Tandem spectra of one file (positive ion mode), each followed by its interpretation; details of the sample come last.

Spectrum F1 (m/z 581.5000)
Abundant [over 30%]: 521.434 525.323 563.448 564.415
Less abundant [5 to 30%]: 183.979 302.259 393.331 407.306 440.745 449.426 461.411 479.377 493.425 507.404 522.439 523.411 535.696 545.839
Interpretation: Ion formula probably C36H66N2NaO2+. Another ion of the same compound would help confirm this. RT 21.4 min.

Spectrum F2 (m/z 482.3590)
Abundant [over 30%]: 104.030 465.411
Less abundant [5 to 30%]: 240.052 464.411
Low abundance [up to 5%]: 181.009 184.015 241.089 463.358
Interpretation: The ion is C24H53NO6P+. A better scan would help confirm this. RT 21.1 min.

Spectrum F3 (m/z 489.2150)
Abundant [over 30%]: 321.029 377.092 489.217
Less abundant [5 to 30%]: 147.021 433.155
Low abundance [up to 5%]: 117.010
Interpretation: Mass differences fit C4H8 to 433.155. Candidate ion formulas, none certain: C28H35NaO4P+, score 0.23. RT 20.8 min.

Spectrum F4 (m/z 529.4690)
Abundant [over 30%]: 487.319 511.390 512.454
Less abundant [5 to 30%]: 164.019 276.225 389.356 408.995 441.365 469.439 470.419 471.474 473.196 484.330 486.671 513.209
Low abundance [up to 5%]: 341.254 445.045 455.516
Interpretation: Ion formula probably C32H62N2NaO2+. Another ion of the same compound would help confirm this. Much of the strong signal is not assigned to this ion. RT 20.9 min.

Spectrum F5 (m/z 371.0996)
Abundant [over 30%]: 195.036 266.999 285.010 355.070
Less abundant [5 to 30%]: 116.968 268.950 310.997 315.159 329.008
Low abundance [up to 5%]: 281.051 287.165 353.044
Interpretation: Reads as siloxane background ion. RT 20.7 min.

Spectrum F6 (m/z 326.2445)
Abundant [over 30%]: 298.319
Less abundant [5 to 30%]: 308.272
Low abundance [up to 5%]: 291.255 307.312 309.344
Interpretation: Ion formula probably C20H33NNaO+. Another ion of the same compound would help confirm this. Much of the strong signal is not assigned to this ion. RT 21.4 min.

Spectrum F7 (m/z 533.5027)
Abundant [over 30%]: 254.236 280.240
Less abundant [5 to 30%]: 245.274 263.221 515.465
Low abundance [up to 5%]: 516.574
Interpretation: Candidate ion formulas, none certain: C34H65N2O2+, score 0.60. The first would be C34H64N2O2 as [M+H]+. RT 21.3 min.

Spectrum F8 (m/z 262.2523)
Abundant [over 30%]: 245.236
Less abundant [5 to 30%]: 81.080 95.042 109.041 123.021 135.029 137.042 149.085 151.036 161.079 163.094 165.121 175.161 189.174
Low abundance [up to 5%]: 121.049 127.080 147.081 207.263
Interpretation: Ion formula probably C18H32N+. A better scan would help confirm this. Much of the strong signal is not assigned to this ion. RT 21.4 min.

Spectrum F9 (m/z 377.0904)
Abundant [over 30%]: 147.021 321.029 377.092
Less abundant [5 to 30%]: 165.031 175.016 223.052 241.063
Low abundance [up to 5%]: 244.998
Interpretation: Reads as metal adduct ion. RT 20.8 min.

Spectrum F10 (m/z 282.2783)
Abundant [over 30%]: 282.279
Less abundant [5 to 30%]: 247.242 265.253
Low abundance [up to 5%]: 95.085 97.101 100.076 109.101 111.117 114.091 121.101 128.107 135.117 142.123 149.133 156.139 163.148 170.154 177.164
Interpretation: A weak lead: FA 18:1 amide, C18H35NO, [M+H]+. RT 20.9 min.
Assigned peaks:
95.085 C7H11+
97.101 C7H13+
100.076 C5H10NO+
109.101 C8H13+
111.117 C8H15+
114.091 C6H12NO+
121.101 C9H13+
128.107 C7H14NO+
135.117 C10H15+
142.123 C8H16NO+
149.133 C11H17+
156.139 C9H18NO+
170.154 C10H20NO+
247.242 C18H31+ (H2O + NH3 lost)
265.253 C18H33O+ (NH3 lost)
282.279 C18H36NO+ (precursor)

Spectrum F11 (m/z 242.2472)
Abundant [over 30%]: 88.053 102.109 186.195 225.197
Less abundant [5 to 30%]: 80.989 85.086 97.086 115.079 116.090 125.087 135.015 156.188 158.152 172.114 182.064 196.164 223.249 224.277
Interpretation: Ion formula probably C15H32NO+. A better scan would help confirm this. Much of the strong signal is not assigned to this ion. RT 20.7 min.

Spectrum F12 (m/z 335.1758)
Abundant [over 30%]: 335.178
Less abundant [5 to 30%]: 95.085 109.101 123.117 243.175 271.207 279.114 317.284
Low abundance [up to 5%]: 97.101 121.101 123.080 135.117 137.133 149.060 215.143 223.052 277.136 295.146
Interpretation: Mass differences fit C4H8 to 279.114. Low-mass fragments fit 137.133 C10H17+, 135.117 C10H15+, 123.117 C9H15+, 123.080 C8H11O+, 121.101 C9H13+, 109.101 C8H13+, 97.101 C7H13+, 95.085 C7H11+. RT 21.1 min.

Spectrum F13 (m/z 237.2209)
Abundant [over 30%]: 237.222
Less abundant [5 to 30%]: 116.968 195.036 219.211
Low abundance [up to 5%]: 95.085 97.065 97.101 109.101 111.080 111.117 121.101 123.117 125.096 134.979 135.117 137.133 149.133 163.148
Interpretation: The ion is C16H29O+. RT 20.9 min.
Assigned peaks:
95.085 C7H11+
97.065 C6H9O+
97.101 C7H13+
109.101 C8H13+
111.080 C7H11O+
111.117 C8H15+
121.101 C9H13+
123.117 C9H15+
125.096 C8H13O+
135.117 C10H15+
137.133 C10H17+
149.133 C11H17+ (C5H12O lost)
163.148 C12H19+ (C4H10O lost)
219.211 C16H27+ (H2O lost)
237.222 C16H29O+ (precursor)

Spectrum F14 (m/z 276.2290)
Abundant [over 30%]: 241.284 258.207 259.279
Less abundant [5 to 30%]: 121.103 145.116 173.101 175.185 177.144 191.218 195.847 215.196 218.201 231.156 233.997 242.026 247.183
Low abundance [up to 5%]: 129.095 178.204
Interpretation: The ion is C16H31NNaO+. Another ion of the same compound would help confirm this. Much of the strong signal is not assigned to this ion. RT 20.7 min.

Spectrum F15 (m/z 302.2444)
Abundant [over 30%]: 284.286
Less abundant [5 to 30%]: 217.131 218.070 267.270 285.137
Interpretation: The ion is C18H33NNaO+. Another ion of the same compound would help confirm this. RT 21.2 min.

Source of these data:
Sample origin: Homo sapiens
Acquired on: LTQ Orbitrap Velos
Preparation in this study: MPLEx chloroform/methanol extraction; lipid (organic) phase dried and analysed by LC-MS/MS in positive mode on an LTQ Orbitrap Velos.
Sample metadata: time: 12 hours; treatment: MERS-CoV delta35 mutant infection; method: lipidomics, positive mode; material: Calu-3 2B4 cells
Study: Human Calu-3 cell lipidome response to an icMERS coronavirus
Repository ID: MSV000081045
